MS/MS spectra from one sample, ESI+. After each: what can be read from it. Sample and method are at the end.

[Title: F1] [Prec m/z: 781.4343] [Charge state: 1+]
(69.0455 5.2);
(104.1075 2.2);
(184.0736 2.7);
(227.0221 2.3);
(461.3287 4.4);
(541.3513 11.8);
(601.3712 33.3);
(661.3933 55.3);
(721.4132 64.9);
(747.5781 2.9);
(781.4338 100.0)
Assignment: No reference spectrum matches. Formula: undetermined. Precursor loses C2H4O2 to 721.4132, C6H12O6 to 601.3712. Fragments with one fitting formula: 69.0455 C3H5N2+. Retention time: 494 s.

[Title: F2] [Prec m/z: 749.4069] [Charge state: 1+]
(147.0438 3.0) C9H7O2+;
(165.0546 2.6) C9H9O3+;
(263.0893 5.2) C12H16NaO5+;
(323.1106 9.4) C14H20NaO7+;
(329.2452 24.5) C20H34NaO2+;
(383.1313 15.1) C16H24NaO9+;
(389.2666 27.9) C22H38NaO4+;
(447.3193 2.6);
(525.3556 4.9);
(569.3409 7.3);
(585.3741 3.6) C33H54NaO7+ (loss of C5H8O6);
(611.3544 2.8) C34H52NaO8+ (loss of C4H10O5);
(621.2902 9.6) C30H46NaO12+ (loss of C8H16O);
(629.3644 21.1) C34H54NaO9+ (loss of C4H8O4);
(645.3914 2.7);
(675.3406 2.5);
(689.3873 40.0) C36H58NaO11+ (loss of C2H4O2);
(749.4077 100.0) C38H62NaO13+ (precursor)
Assignment: C38H62NaO13+; most likely C38H62O13 as [M+Na]+. No structure assigned. Retention time: 495 s.

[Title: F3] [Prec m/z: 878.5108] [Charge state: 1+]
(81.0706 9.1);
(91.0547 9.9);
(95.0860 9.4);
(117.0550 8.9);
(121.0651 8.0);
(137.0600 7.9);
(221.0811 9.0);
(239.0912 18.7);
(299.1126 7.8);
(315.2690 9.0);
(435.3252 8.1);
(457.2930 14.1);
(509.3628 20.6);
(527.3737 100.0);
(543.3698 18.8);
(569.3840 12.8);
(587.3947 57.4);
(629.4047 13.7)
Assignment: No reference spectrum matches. Formula: undetermined. Fragments with one fitting formula: 121.0651 C8H9O+, 117.0550 C5H9O3+, 95.0860 C7H11+, 91.0547 C7H7+, 81.0706 C6H9+. Retention time: 495 s.

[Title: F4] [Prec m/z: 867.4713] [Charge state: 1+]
(527.3726 2.3);
(567.3643 5.1) C33H52NaO6+;
(627.3871 17.0) C35H56NaO8+;
(687.4077 32.6) C37H60NaO10+ (loss of C6H12O6);
(747.4288 44.9);
(807.4501 54.1) C41H68NaO14+ (loss of C2H4O2);
(867.4710 100.0) C43H72NaO16+ (precursor)
Assignment: Ion formula probably C43H72NaO16+. Retention time: 496 s.

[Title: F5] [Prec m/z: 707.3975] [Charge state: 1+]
(69.0455 6.3);
(263.0896 11.8) C12H16NaO5+;
(323.1106 15.7) C14H20NaO7+;
(351.1062 5.8);
(367.2096 17.0) C18H32NaO6+;
(423.2352 14.1) C21H36NaO7+;
(473.2893 8.2);
(505.2782 13.1);
(513.2835 13.6) C28H42NaO7+ (loss of C8H18O5);
(533.3087 27.7);
(573.3035 45.6) C30H46NaO9+ (loss of C6H14O3);
(587.3578 6.2);
(605.2925 5.7) C30H46NaO11+ (loss of C6H14O);
(629.3637 6.9) C34H54NaO9+ (loss of C2H6O3);
(633.3248 100.0) C32H50NaO11+ (loss of C4H10O);
(647.3755 14.2) C34H56NaO10+ (loss of C2H4O2);
(689.3893 7.5) C36H58NaO11+ (loss of H2O);
(707.3956 55.1) C36H60NaO12+ (precursor)
Assignment: C36H60NaO12+; most likely C36H60O12 as [M+Na]+. No structure assigned. Retention time: 496 s.

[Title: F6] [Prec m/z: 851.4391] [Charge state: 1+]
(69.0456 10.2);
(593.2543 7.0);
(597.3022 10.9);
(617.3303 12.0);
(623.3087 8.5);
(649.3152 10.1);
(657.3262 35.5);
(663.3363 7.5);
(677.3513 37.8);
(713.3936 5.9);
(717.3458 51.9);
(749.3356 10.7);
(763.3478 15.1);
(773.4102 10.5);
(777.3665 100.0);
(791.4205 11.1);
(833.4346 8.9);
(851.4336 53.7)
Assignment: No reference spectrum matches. Formula: undetermined. Precursor loses C2H4O2 to 791.4205. Fragments with one fitting formula: 69.0456 C3H5N2+. Retention time: 496 s.

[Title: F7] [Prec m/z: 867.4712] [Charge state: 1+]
(139.0908 2.6);
(148.0037 2.1);
(458.5132 2.4);
(461.3746 2.4) C31H50NaO+;
(567.3666 3.8) C33H52NaO6+;
(627.3846 19.3) C35H56NaO8+;
(639.4874 2.3);
(687.4078 35.6) C37H60NaO10+ (loss of C6H12O6);
(747.4297 42.8);
(747.5635 4.5);
(807.4495 56.2) C41H68NaO14+ (loss of C2H4O2);
(867.4711 100.0) C43H72NaO16+ (precursor)
Assignment: Ion formula probably C43H72NaO16+. Retention time: 497 s.

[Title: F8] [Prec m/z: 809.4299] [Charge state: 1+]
(83.0497 10.1) C5H7O+;
(281.0994 10.1) C12H18NaO6+;
(495.1838 5.5) C22H32NaO11+;
(515.3001 6.6);
(537.2308 6.3);
(547.2866 5.4) C28H44NaO9+;
(551.2480 17.6);
(575.3193 27.7);
(607.3081 19.4) C30H48NaO11+;
(611.3566 5.6) C34H52NaO8+ (loss of C6H14O7);
(615.3138 5.6) C32H48NaO10+ (loss of C8H18O5);
(621.3238 7.1) C31H50NaO11+ (loss of C9H16O4);
(635.3406 100.0);
(651.3116 15.6);
(675.3370 10.2) C34H52NaO12+ (loss of C6H14O3);
(735.3574 23.3) C36H56NaO14+ (loss of C4H10O);
(791.4189 5.9) C40H64NaO14+ (loss of H2O);
(809.4363 32.6) C40H66NaO15+ (precursor)
Assignment: Ion formula probably C40H66NaO15+. Another ion of the same compound would help confirm this. Retention time: 498 s.

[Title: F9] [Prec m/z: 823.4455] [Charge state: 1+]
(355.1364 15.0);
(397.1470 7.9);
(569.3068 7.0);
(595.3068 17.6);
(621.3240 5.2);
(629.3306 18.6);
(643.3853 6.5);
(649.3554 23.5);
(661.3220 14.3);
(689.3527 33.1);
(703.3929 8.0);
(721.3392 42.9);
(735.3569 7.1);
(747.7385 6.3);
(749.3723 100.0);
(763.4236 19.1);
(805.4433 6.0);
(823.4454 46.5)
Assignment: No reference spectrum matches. Formula: undetermined. Precursor loses C2H4O2 to 763.4236. Retention time: 498 s.

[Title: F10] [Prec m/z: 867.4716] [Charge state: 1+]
(69.0455 11.5);
(83.0793 2.9);
(95.0862 2.6) C7H11+;
(171.1376 5.2) C10H19O2+;
(247.0096 3.1) C8H7O9+;
(309.2771 3.6) C18H38NaO2+;
(368.9850 2.9);
(449.3594 8.1) C26H50NaO4+;
(527.2670 2.7) C21H44NaO13+;
(627.3865 14.0) C35H56NaO8+;
(664.6245 3.3);
(687.4061 25.8) C37H60NaO10+ (loss of C6H12O6);
(733.3819 4.1);
(747.4286 34.3);
(793.3937 7.6);
(807.4504 44.7) C41H68NaO14+ (loss of C2H4O2);
(849.6742 4.2);
(867.4678 100.0) C43H72NaO16+ (precursor)
Assignment: Ion formula probably C43H72NaO16+. Retention time: 498 s.

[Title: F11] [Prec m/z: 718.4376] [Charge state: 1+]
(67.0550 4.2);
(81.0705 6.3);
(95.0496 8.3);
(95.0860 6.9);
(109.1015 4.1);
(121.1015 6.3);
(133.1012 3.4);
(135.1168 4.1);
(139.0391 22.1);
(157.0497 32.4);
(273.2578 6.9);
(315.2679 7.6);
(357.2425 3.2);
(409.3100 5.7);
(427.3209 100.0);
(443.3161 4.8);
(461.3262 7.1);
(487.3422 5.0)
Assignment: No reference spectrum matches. Formula: undetermined. Fragments with one fitting formula: 139.0391 C7H7O3+, 121.1015 C9H13+, 95.0860 C7H11+, 95.0496 C6H7O+, 81.0705 C6H9+. Retention time: 498 s.

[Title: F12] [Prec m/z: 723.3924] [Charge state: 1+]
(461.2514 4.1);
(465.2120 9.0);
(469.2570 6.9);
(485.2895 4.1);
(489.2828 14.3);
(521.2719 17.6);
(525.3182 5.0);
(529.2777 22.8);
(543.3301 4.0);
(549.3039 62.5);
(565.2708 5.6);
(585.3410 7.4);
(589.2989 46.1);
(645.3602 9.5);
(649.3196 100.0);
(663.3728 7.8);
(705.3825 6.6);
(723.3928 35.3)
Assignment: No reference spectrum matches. Candidate ion formulas, none certain: C31H64O16P+ (score 0.53, explains 97%); C36H60NaO13+ (score 0.10, explains 94%). If right, neutral C31H63O16P, [M+H]+. If C31H64O16P+: peaks explained: 705.3825 C31H62O15P+, 663.3728 C29H60O14P+, 649.3196 C27H54O15P+, 645.3602 C29H58O13P+, 589.2989 C25H50O13P+, 585.3410 C27H54O11P+, 549.3039 C23H50O12P+, 543.3301 C25H52O10P+, 529.2777 C23H46O11P+, 525.3182 C25H50O9P+, 521.2719 C21H46O12P+, 489.2828 C21H46O10P+, 485.2895 C22H46O9P+, 469.2570 C21H42O9P+, 465.2120 C17H38O12P+, 461.2514 C19H42O10P+. Retention time: 499 s.

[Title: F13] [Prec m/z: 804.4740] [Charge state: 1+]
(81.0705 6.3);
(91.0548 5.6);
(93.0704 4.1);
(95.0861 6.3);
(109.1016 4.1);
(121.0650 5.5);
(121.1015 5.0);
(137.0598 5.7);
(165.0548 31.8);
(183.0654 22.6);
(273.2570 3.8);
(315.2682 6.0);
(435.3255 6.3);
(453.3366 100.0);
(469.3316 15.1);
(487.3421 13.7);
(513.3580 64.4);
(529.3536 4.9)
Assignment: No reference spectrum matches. Formula: undetermined. Fragments with one fitting formula: 121.0650 C8H9O+, 95.0861 C7H11+, 91.0548 C7H7+, 81.0705 C6H9+. Retention time: 499 s.

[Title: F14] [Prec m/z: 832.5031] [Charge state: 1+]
(95.0861 7.5) C7H11+;
(147.0443 7.9) C9H7O2+;
(165.0546 42.7) C9H9O3+;
(183.0653 28.0) C9H11O4+;
(413.2685 8.6);
(453.3364 100.0);
(469.3322 23.1) C30H45O4+;
(487.3419 11.3);
(512.3068 11.9);
(513.3586 80.4);
(529.3506 10.2);
(598.3017 9.5) C22H44N7O12+;
(637.2986 9.8);
(638.2986 35.5) C24H44N7O13+ (loss of C14H26);
(698.3179 28.3);
(712.3734 12.9);
(772.3927 20.5);
(832.4931 21.1)
Assignment: Ion formula probably C38H70N7O13+. The call may need more than this one scan. Retention time: 500 s.
Possible structures for C38H69N7O13 [M+H]+ (probability): CCCCCCCCCCCCCC(=O)NC(CCCN(O)C(C)=O)C(=O)NC(CCCN(O)C(C)=O)C(=O)NC(CO)C(=O)NC(CCCN(O)C(C)=O)C(=O)O: 47% | other: 53%

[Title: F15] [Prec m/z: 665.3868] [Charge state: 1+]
(223.0582 7.3) C9H12NaO5+;
(351.1418 5.9) C16H24NaO7+;
(407.2036 18.3) C20H32NaO7+;
(431.2770 12.7) C24H40NaO5+;
(437.1769 5.7) C20H30NaO9+;
(451.1918 6.0);
(463.2653 22.5) C24H40NaO7+;
(471.2722 5.4) C26H40NaO6+ (loss of C8H18O5);
(491.2982 100.0) C26H44NaO7+ (loss of C8H14O4);
(493.2398 7.8) C24H38NaO9+ (loss of C10H20O2);
(507.2601 10.0);
(507.2927 13.3) C26H44NaO8+ (loss of C8H14O3);
(531.2929 28.7) C28H44NaO8+ (loss of C6H14O3);
(587.3571 7.7);
(591.3141 92.4) C30H48NaO10+ (loss of C4H10O);
(605.3666 8.5) C32H54NaO9+ (loss of C2H4O2);
(647.3768 10.5) C34H56NaO10+ (loss of H2O);
(665.3864 59.4) C34H58NaO11+ (precursor)
Assignment: Ion formula probably C34H58NaO11+. Retention time: 501 s.

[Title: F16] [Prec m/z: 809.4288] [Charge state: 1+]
(527.2586 5.7);
(555.2950 12.4) C30H44NaO8+;
(575.3214 4.1);
(587.2859 8.4) C30H44NaO10+;
(607.3116 4.7);
(615.3150 27.1) C32H48NaO10+ (loss of C8H18O5);
(635.3403 12.4);
(647.3057 18.6) C32H48NaO12+ (loss of C8H18O3);
(651.3042 4.1);
(671.3831 3.9);
(675.3338 40.4) C34H52NaO12+ (loss of C6H14O3);
(689.3848 3.9);
(707.3250 42.4) C34H52NaO14+ (loss of C6H14O);
(731.3982 4.8);
(735.3559 100.0) C36H56NaO14+ (loss of C4H10O);
(749.4075 6.8) C38H62NaO13+ (loss of C2H4O2);
(791.4214 5.7) C40H64NaO14+ (loss of H2O);
(809.4280 34.3) C40H66NaO15+ (precursor)
Assignment: Ion formula probably C40H66NaO15+. Retention time: 501 s.

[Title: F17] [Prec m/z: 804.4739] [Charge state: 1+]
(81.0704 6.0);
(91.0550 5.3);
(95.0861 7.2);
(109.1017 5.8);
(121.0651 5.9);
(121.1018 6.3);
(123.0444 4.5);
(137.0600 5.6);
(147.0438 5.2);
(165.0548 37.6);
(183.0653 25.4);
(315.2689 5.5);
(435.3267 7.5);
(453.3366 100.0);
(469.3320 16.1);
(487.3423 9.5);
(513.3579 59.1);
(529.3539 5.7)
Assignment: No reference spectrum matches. Formula: undetermined. Fragments with one fitting formula: 121.1018 C9H13+, 121.0651 C8H9O+, 109.1017 C8H13+, 95.0861 C7H11+, 91.0550 C7H7+, 81.0704 C6H9+. Retention time: 501 s.

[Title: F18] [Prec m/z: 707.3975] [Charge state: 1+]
(69.0455 2.8);
(367.2107 2.8);
(423.3236 8.0) C27H44NaO2+;
(449.3045 2.7) C28H42NaO3+;
(465.3351 3.1) C29H46NaO3+;
(467.3067 5.8);
(483.3445 13.0) C29H48NaO4+;
(509.3237 13.1) C30H46NaO5+ (loss of C6H14O7);
(527.3340 20.7) C30H48NaO6+ (loss of C6H12O6);
(543.3642 8.7) C31H52NaO6+ (loss of C5H8O6);
(569.3454 22.2);
(587.3561 47.0);
(603.3889 2.7);
(629.3661 20.0);
(647.3777 62.7) C34H56NaO10+ (loss of C2H4O2);
(689.3870 16.4) C36H58NaO11+ (loss of H2O);
(707.3992 100.0) C36H60NaO12+ (precursor)
Assignment: Ion formula probably C36H60NaO12+. Retention time: 501 s.

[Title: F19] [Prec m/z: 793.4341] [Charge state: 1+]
(449.3389 4.3) C29H46NaO2+;
(491.3499 2.9) C31H48NaO3+;
(493.3278 4.0) C30H46NaO4+;
(509.3605 10.6);
(535.3388 6.5) C32H48NaO5+;
(551.3712 3.0) C33H52NaO5+;
(553.3505 13.7) C32H50NaO6+;
(569.3817 11.1);
(595.3604 18.0) C34H52NaO7+ (loss of C6H14O7);
(613.3713 29.2) C34H54NaO8+ (loss of C6H12O6);
(629.4025 7.0);
(655.3815 22.2);
(673.3920 45.1);
(689.4237 2.6);
(715.4028 16.1);
(733.4133 55.4) C38H62NaO12+ (loss of C2H4O2);
(775.4234 12.8) C40H64NaO13+ (loss of H2O);
(793.4345 100.0) C40H66NaO14+ (precursor)
Assignment: C40H66NaO14+; most likely C40H66O14 as [M+Na]+. No structure assigned. Another ion of the same compound would help confirm this. Retention time: 502 s.

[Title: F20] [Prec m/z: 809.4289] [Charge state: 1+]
(281.0981 4.4);
(467.2423 5.2) C26H36NaO6+;
(519.2589 9.1);
(527.2622 10.1) C28H40NaO8+;
(543.2947 4.6) C29H44NaO8+;
(579.2781 38.8);
(587.2833 16.9) C30H44NaO10+;
(611.3631 5.2);
(635.3400 7.6);
(647.3031 37.8) C32H48NaO12+ (loss of C8H18O3);
(671.3802 6.1);
(675.3365 12.3) C34H52NaO12+ (loss of C6H14O3);
(707.3247 100.0) C34H52NaO14+ (loss of C6H14O);
(731.3981 4.6);
(735.3568 25.1) C36H56NaO14+ (loss of C4H10O);
(749.4034 13.8);
(791.4180 5.5) C40H64NaO14+ (loss of H2O);
(809.4249 39.6) C40H66NaO15+ (precursor)
Assignment: Ion formula probably C40H66NaO15+. Another ion of the same compound would help confirm this. Retention time: 502 s.

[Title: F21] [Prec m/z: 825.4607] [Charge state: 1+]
(81.0701 2.0) C6H9+;
(95.0857 2.6) C7H11+;
(114.8868 1.5);
(175.9713 1.9);
(351.3012 3.0);
(485.3618 2.4);
(525.3529 10.7) C31H50NaO5+;
(567.2818 3.6) C29H43O11+;
(585.3780 10.4) C33H54NaO7+;
(595.2539 5.6);
(645.3967 6.8) C35H58NaO9+ (loss of C6H12O6);
(705.4199 18.5);
(723.3596 4.1) C35H56NaO14+ (loss of C6H14O);
(751.3806 7.7);
(765.4384 36.4) C39H66NaO13+ (loss of C2H4O2);
(825.4594 100.0) C41H70NaO15+ (precursor)
Assignment: Ion formula probably C41H70NaO15+. Retention time: 503 s.

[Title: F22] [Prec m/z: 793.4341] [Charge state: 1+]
(449.3374 5.6) C29H46NaO2+;
(453.3366 2.5);
(475.3190 2.6) C30H44NaO3+;
(491.3474 3.5);
(493.3311 4.3) C30H46NaO4+;
(509.3623 7.9);
(535.3393 7.8) C32H48NaO5+;
(553.3478 15.0) C32H50NaO6+;
(569.3839 8.4);
(595.3616 16.2) C34H52NaO7+ (loss of C6H14O7);
(613.3708 30.0) C34H54NaO8+ (loss of C6H12O6);
(629.4026 5.4);
(655.3820 21.5);
(673.3920 44.1);
(715.4011 14.9) C38H60NaO11+ (loss of C2H6O3);
(733.4131 54.1) C38H62NaO12+ (loss of C2H4O2);
(775.4238 14.2) C40H64NaO13+ (loss of H2O);
(793.4339 100.0) C40H66NaO14+ (precursor)
Assignment: C40H66NaO14+; most likely C40H66O14 as [M+Na]+. No structure assigned. Another ion of the same compound would help confirm this. Retention time: 504 s.

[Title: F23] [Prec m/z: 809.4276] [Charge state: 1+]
(397.1457 4.9);
(459.2326 4.8);
(488.2700 5.8);
(499.2290 8.9) C26H36NaO8+;
(519.2581 10.1);
(559.2518 20.8) C28H40NaO10+;
(579.2762 26.4) C28H44NaO11+;
(585.3521 6.1);
(619.2726 45.3) C30H44NaO12+ (loss of C10H22O3);
(635.3368 5.7);
(645.3705 5.3) C29H57O15+ (loss of C11H9Na);
(679.2941 100.0) C32H48NaO14+ (loss of C8H18O);
(689.3574 4.5) C37H53O12+ (loss of C3H13NaO3);
(735.3528 13.1);
(747.5547 4.3);
(749.4253 10.3);
(791.4195 4.4) C40H64NaO14+ (loss of H2O);
(809.4370 44.2) C40H66NaO15+ (precursor)
Assignment: Ion formula probably C40H66NaO15+. Another ion of the same compound would help confirm this. Retention time: 504 s.

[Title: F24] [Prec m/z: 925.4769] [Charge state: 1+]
(611.3200 4.1) C33H48NaO9+;
(667.2985 5.2) C33H47O14+;
(671.3387 10.7) C35H52NaO11+;
(675.3333 7.5) C34H52NaO12+;
(691.3655 6.4) C35H56NaO12+;
(723.3593 9.9);
(731.3612 22.1) C37H56NaO13+ (loss of C8H18O5);
(735.3535 7.0) C36H56NaO14+ (loss of C9H18O4);
(751.3877 26.6);
(763.3528 5.3) C37H56NaO15+ (loss of C8H18O3);
(767.3561 6.0);
(791.3829 42.4) C39H60NaO15+ (loss of C6H14O3);
(823.3749 12.5) C39H60NaO17+ (loss of C6H14O);
(837.3834 4.4);
(851.4036 100.0) C41H64NaO17+ (loss of C4H10O);
(865.4518 9.0);
(907.4628 4.8) C45H72NaO17+ (loss of H2O);
(925.4753 51.8) C45H74NaO18+ (precursor)
Assignment: Ion formula probably C45H74NaO18+. Retention time: 505 s.

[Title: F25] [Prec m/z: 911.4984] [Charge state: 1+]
(143.0863 3.7) C11H11+;
(171.1384 3.3) C10H19O2+;
(240.9355 2.6);
(425.9422 3.0);
(437.2992 3.2);
(511.3765 4.0);
(551.3758 3.6);
(611.3934 3.6) C35H56NaO7+;
(658.0298 3.0);
(671.4156 4.6) C37H60NaO9+;
(731.4355 8.9) C39H64NaO11+ (loss of C6H12O6);
(747.6545 4.1);
(791.4561 14.9);
(851.4769 30.6) C43H72NaO15+ (loss of C2H4O2);
(911.4976 100.0) C45H76NaO17+ (precursor)
Assignment: Ion formula probably C45H76NaO17+. Retention time: 505 s.

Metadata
Organism: Betula papyrifera
Mass spectrometer: Orbitrap Fusion
Study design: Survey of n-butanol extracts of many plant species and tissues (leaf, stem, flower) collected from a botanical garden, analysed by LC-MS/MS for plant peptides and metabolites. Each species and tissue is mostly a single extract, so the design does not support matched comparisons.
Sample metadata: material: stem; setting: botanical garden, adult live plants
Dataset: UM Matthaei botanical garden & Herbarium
